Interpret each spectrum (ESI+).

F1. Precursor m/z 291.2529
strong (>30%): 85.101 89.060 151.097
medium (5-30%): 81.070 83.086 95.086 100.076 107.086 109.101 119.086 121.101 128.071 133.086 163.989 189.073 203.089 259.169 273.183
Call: Ion C16H35O4+, likely [M+H]+ of C16H34O4; structure open. This scan alone may not settle the call. Retention 616 s.
Candidates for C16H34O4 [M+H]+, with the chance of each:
- 2-[2-(2-decoxyethoxy)ethoxy]ethanol, CCCCCCCCCCOCCOCCOCCO 0.31
- 2-[2-[2-(3-methylnonoxy)ethoxy]ethoxy]ethanol, CCCCCCC(C)CCOCCOCCOCCO 0.03
- other 0.66

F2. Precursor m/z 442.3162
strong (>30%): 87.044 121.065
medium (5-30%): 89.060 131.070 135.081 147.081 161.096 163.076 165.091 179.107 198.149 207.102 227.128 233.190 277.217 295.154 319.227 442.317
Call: Assigned ions: 207.102 C12H15O3+, 165.091 C10H13O2+, 121.065 C8H9O+, 87.044 C4H7O2+. Ion C24H44NO6+, likely [M+NH4]+ of C24H40O6; structure open. Retention 614 s.

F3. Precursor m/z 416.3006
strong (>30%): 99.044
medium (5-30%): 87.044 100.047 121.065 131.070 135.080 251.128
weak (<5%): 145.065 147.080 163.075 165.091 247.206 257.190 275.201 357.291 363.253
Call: Main product ions: 135.080 C9H11O+, 121.065 C8H9O+, 99.044 C5H7O2+, 87.044 C4H7O2+. Best ion formula, uncertain: C22H42NO6+. Retention 617 s.

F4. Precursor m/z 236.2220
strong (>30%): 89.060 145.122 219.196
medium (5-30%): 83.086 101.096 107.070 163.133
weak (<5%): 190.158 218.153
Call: Neutral losses: NH3 to 219.196. Main product ions: 219.196 C12H27O3+, 163.133 C8H19O3+, 107.070 C4H11O3+, 101.096 C6H13O+. Likely 1-[2-(2-butoxyethoxy)ethoxy]butane, CCCCOCCOCCOCCCC (C12H26O3, [M+NH4]+). Class: Organooxygen compounds. Retention 603 s.
Candidates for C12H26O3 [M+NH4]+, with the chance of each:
- 1-[2-(2-butoxyethoxy)ethoxy]butane, CCCCOCCOCCOCCCC 0.80
- other 0.20

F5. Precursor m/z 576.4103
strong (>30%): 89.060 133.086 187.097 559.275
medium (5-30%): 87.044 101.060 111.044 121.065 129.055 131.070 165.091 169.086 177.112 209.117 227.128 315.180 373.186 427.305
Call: Ion C30H58NO9+, likely [M+NH4]+ of C30H54O9; structure open. This scan alone may not settle the call. Retention 604 s.
Candidates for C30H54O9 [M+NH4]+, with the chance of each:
- Anapoe-X-114, CC(C)(C)CC(C)(C)c1ccc(OCCOCCOCCOCCOCCOCCOCCOCCO)cc1 0.11
- CCCCCCCCc1ccc(OCCOCCOCCOCCOCCOCCOCCOCCO)cc1 0.07
- other 0.82

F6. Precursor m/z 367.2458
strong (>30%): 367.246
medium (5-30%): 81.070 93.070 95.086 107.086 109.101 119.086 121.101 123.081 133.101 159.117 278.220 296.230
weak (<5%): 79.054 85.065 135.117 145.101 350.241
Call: Best ion formula, uncertain: C19H36NaO5+. This scan alone may not settle the call. Retention 611 s.

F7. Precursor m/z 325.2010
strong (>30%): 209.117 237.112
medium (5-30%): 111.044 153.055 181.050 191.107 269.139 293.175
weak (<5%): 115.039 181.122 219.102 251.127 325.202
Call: Neutral losses: C4H8 to 269.139. Fragments: 293.175 C17H25O4+, 269.139 C14H21O5+, 237.112 C13H17O4+, 209.117 C12H17O3+, 191.107 C12H15O2+, 153.055 C8H9O3+. Ion C18H29O5+, likely [M+H]+ of C18H28O5; structure open. Retention 611 s.

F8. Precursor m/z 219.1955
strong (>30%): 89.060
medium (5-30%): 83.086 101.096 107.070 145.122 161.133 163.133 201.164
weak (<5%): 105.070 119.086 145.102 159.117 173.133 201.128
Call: Peaks explained: 163.133 C8H19O3+, 145.122 C8H17O2+, 107.070 C4H11O3+, 101.096 C6H13O+, 83.086 C6H11+. Tentatively 1-[2-(2-butoxyethoxy)ethoxy]butane, CCCCOCCOCCOCCCC or a related isomer (C12H26O3, [M+H]+). Class: Organooxygen compounds. Retention 602 s.

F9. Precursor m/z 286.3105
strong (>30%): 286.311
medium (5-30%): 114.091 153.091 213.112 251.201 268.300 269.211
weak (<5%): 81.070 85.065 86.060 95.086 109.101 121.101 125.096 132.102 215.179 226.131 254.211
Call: Neutral losses: H2O to 268.300. Ion formula C18H40NO+; adduct and structure open. This scan alone may not settle the call. Retention 609 s.

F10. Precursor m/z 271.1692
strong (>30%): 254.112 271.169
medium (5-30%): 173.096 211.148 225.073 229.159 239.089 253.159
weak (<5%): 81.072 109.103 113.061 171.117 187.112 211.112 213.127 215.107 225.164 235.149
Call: Neutral losses: H2O to 253.159, C2H2O to 229.159. Assigned ions: 253.159 C18H21O+, 229.159 C16H21O+, 225.164 C17H21+, 211.148 C16H19+, 211.112 C15H15O+, 173.096 C12H13O+. Ion formula C18H23O2+; adduct and structure open. Retention 605 s.

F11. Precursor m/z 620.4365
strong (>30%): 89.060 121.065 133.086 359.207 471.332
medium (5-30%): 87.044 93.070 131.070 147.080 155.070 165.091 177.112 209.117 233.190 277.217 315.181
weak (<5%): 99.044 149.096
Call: Main product ions: 359.207 C18H31O7+, 133.086 C6H13O3+, 89.060 C4H9O2+. Tentatively CCCCCCCCc1ccc(OCCOCCOCCOCCOCCOCCOCCOCCOCCO)cc1 or a related isomer (C32H58O10, [M+NH4]+). Class: Benzene and substituted derivatives. Retention 605 s.
Candidates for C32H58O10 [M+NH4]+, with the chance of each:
- Igepal CA, CC(C)(C)CC(C)(C)c1ccc(OCCOCCOCCOCCOCCOCCOCCOCCOCCO)cc1 0.30
- CCCCCCCCc1ccc(OCCOCCOCCOCCOCCOCCOCCOCCOCCO)cc1 0.14
- other 0.56

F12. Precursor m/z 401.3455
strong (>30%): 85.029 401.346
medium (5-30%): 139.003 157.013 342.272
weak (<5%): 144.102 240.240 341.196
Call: Ion formula C23H46NO4+; adduct and structure open. Class: Fatty Acyls. The selected precursor is its M+1 isotope peak. Retention 612 s.

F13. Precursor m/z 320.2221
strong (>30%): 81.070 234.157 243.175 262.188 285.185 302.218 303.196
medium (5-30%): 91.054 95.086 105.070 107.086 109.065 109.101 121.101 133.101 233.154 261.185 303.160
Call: Neutral losses: NH3 to 303.196, H2O + NH3 to 285.185. Peaks explained: 303.196 C19H27O3+, 285.185 C19H25O2+, 243.175 C17H23O+, 121.101 C9H13+, 95.086 C7H11+, 81.070 C6H9+. Ion formula C19H30NO3+; adduct and structure open. Retention 597 s.

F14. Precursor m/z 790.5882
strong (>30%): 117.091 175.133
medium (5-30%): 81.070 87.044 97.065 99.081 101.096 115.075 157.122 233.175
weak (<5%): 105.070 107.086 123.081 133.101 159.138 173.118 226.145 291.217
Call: Main product ions: 233.175 C12H25O4+, 175.133 C9H19O3+, 117.091 C6H13O2+, 115.075 C6H11O2+. Likely CC(O)COC(C)COC(C)COC(C)COC(C)COC(C)COC(C)COC(C)COC(C)COC(C)COC(C)COC(C)COC(C)CO (C39H80O14, [M+NH4]+). Class: Organooxygen compounds. Retention 614 s.
Candidates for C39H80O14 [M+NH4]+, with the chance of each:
- CC(O)COC(C)COC(C)COC(C)COC(C)COC(C)COC(C)COC(C)COC(C)COC(C)COC(C)COC(C)COC(C)CO 0.75
- other 0.25

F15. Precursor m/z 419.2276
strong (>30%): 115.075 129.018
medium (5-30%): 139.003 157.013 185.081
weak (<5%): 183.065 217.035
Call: Assigned ions: 185.081 C9H13O4+, 129.018 C5H5O4+, 115.075 C6H11O2+. Tentatively CCCCOC(=O)COC(=O)CC(O)(CC(=O)OCCCC)C(=O)OCCCC or a related isomer (C20H34O9, [M+H]+). Class: Carboxylic acids and derivatives. Retention 604 s.

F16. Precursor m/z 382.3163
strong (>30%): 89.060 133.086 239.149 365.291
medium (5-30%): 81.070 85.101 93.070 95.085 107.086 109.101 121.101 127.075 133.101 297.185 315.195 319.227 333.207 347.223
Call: Neutral losses: NH3 to 365.291. Ion C19H44NO6+, likely [M+NH4]+ of C19H40O6; structure open. Class: Organooxygen compounds. This scan alone may not settle the call. Retention 608 s.

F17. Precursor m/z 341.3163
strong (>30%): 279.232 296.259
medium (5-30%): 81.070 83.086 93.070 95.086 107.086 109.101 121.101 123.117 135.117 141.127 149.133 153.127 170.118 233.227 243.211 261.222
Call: Neutral losses: C2H7N to 296.259. Best ion formula, uncertain: C20H41N2O2+. This ion alone may not settle the call. Retention 621 s.

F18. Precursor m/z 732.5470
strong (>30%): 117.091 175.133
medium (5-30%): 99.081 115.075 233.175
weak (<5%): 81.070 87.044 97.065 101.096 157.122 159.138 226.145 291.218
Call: Fragment formulas: 233.175 C12H25O4+, 175.133 C9H19O3+, 117.091 C6H13O2+, 115.075 C6H11O2+, 101.096 C6H13O+, 99.081 C6H11O+. Tentatively PPG (12), CC(O)COC(C)COC(C)COC(C)COC(C)COC(C)COC(C)COC(C)COC(C)COC(C)COC(C)COC(C)CO (C36H74O13, [M+NH4]+). Class: Organooxygen compounds. Retention 598 s.
Candidates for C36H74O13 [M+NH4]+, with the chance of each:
- PPG (12), CC(O)COC(C)COC(C)COC(C)COC(C)COC(C)COC(C)COC(C)COC(C)COC(C)COC(C)COC(C)CO 0.67
- OCCCOCCCOCCCOCCCOCCCOCCCOCCCOCCCOCCCOCCCOCCCOCCCO 0.05
- other 0.28

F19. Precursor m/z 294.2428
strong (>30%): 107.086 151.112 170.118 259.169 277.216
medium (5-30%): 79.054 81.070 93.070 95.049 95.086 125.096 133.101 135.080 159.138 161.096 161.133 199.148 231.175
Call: Neutral losses: NH3 to 277.216. Peaks explained: 277.216 C18H29O2+, 170.118 C9H16NO2+, 107.086 C8H11+. Best ion formula, uncertain: C18H32NO2+. Retention 611 s.

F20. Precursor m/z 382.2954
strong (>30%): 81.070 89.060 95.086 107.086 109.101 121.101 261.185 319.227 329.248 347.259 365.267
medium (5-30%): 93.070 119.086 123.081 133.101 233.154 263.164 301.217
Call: Neutral losses: H2O + NH3 to 347.259. Tentative formulas, best first: C22H40NO4+ (77% of fragment height). If C22H40NO4+: peaks explained: 347.259 C22H35O3+, 319.227 C20H31O3+. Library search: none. Retention 598 s.

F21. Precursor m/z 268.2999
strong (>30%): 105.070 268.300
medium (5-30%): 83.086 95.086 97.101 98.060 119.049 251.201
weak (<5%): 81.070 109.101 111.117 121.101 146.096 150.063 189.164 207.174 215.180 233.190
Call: Ion formula C18H38N+; adduct and structure open. Retention 609 s.

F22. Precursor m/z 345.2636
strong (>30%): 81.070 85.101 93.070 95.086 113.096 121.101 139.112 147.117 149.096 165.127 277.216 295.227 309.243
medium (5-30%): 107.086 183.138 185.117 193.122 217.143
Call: Neutral losses: 2 H2O to 309.243. Peaks explained: 277.216 C18H29O2+, 113.096 C7H13O+. Tentatively the lipid FA 18:1;O3 methyl ester (C19H36O5, [M+H]+). Retention 610 s.

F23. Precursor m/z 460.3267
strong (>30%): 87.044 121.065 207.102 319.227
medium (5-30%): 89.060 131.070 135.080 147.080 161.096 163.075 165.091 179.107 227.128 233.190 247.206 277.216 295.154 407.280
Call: Fragment formulas: 207.102 C12H15O3+, 179.107 C11H15O2+, 165.091 C10H13O2+, 135.080 C9H11O+, 121.065 C8H9O+, 87.044 C4H7O2+. Ion C24H46NO7+, likely [M+NH4]+ of C24H42O7; structure open. Retention 619 s.

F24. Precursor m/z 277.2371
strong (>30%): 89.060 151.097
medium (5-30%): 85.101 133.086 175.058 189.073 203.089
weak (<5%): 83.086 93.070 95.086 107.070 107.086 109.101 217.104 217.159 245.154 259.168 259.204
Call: Main product ions: 151.097 C6H15O4+, 107.070 C4H11O3+, 85.101 C6H13+. Likely 2-[2-(2-nonoxyethoxy)ethoxy]ethanol, CCCCCCCCCOCCOCCOCCO (C15H32O4, [M+H]+). Class: Organooxygen compounds. Retention 606 s.
Candidates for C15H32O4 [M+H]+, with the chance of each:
- 2-[2-(2-nonoxyethoxy)ethoxy]ethanol, CCCCCCCCCOCCOCCOCCO 0.70
- 2-[2-[2-(2-methyloctoxy)ethoxy]ethoxy]ethanol, CCCCCCC(C)COCCOCCOCCO 0.03
- other 0.27

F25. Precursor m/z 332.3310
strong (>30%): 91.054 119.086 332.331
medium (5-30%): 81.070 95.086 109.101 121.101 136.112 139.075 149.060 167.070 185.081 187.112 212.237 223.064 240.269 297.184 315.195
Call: Main product ions: 240.269 C16H34N+, 119.086 C9H11+, 91.054 C7H7+. Best ion formula, uncertain: C23H42N+. Retention 606 s.

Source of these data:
Source given for the study: environmental samples
Mass spectrometer: Q Exactive
Study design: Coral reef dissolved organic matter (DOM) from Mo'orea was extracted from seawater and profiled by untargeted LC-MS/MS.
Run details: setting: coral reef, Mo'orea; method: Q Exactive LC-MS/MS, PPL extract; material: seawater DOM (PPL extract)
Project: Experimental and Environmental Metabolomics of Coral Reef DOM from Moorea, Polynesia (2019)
